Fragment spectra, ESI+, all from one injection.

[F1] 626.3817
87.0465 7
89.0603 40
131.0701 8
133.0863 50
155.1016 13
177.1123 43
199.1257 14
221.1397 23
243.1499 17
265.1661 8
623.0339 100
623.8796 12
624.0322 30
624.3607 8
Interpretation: Low-mass fragments fit 131.0701 C6H11O3+, 89.0603 C4H9O2+. Eluted at 229 s.

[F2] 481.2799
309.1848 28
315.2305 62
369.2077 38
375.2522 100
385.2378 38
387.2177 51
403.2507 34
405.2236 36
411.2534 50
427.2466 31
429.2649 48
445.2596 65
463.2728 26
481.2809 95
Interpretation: C26H41O8+; most likely C26H40O8 as [M+H]+. No structure assigned. Eluted at 230 s.

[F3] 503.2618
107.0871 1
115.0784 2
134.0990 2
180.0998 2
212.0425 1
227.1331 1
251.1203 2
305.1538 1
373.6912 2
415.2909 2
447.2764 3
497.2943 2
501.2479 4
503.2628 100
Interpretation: Ion formula probably C26H40NaO8+. A better scan would help confirm this. Eluted at 230 s.

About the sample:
Sample origin: Homo sapiens
Acquired on: maXis impact HD
Sample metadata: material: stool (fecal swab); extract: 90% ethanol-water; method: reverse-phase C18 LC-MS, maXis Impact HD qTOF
Title: American Gut Phase 1 - Metabolomics
